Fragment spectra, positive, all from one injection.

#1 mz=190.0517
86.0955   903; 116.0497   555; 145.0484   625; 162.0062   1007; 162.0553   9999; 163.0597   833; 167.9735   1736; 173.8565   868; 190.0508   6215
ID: Tentatively Kynurenic acid, O=C(O)c1cc(=O)c2ccccc2[nH]1 (C10H7NO3, [M+H]+). This scan alone may not settle the call. Confidence 0.55. RT 83 s.
Ranked candidates for C10H7NO3 [M+H]+: 55% Kynurenic acid, O=C(O)c1cc(=O)c2ccccc2[nH]1; 45% not listed
Assigned peaks: 190.0508 = C10H8NO3+ (precursor); 162.0553 = C9H8NO2+ (loss of CO); 116.0497 = C8H6N+ (loss of C2H2O3)

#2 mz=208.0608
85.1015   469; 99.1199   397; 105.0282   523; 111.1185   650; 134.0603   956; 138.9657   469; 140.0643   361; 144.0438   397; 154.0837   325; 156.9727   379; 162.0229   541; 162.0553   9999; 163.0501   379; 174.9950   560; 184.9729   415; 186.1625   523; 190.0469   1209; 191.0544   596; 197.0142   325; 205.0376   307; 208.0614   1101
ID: C10H10NO4+; most likely C10H9NO4 as [M+H]+. No structure assigned. This scan alone may not settle the call. Confidence 0.74. RT 94 s.
Assigned peaks: 208.0614 = C10H10NO4+ (precursor); 162.0553 = C9H8NO2+ (loss of CH2O2); 134.0603 = C8H8NO+ (loss of C2H2O3)

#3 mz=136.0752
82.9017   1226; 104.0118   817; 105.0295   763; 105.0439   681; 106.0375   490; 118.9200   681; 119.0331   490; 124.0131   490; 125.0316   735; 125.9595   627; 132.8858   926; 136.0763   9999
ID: Ion formula C8H10NO+; adduct and structure open. This scan alone may not settle the call. RT 103 s.

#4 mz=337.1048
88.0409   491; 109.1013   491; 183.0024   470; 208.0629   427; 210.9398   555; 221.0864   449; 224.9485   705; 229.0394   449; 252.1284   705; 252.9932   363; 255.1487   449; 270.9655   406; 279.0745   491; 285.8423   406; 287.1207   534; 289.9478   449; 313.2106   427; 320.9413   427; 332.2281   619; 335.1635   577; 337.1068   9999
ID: Ion formula C18H18NaO5+; adduct and structure open. This ion alone may not settle the call. RT 106 s.

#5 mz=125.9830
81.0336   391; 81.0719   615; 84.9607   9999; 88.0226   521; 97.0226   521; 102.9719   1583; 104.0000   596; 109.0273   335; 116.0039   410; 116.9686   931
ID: Reads as inorganic or metal-containing ion. Confidence 0.80. RT 108 s.

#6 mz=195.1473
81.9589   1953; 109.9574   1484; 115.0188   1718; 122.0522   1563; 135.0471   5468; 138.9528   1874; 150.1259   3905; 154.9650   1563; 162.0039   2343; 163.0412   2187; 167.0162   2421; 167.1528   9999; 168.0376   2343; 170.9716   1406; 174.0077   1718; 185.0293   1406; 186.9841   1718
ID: Neutral losses: CO to 167.1528, CH3NO to 150.1259. RT 112 s.

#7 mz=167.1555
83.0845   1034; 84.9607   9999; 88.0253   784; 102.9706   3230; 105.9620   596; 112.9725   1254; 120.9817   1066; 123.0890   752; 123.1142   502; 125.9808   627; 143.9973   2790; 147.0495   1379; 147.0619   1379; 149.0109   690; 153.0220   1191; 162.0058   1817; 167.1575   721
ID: Reads as inorganic or metal-containing ion. This scan alone may not settle the call. Confidence 0.70. RT 114 s.

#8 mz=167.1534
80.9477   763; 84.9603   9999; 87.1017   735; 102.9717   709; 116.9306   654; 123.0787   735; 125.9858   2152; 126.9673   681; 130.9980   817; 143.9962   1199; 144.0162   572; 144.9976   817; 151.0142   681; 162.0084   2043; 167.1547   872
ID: Reads as inorganic or metal-containing ion. This scan alone may not settle the call. Confidence 0.61. RT 116 s.

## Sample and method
Organism: Homo sapiens
Instrument: impact
Preparation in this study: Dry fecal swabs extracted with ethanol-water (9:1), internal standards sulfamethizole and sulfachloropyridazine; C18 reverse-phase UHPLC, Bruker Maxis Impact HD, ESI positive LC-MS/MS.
Material: feces
Extract: ethanol-water (9:1)
Method: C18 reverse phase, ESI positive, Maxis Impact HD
Clinical group: healthy
Time: day 6
Study: Malawi Legume Study
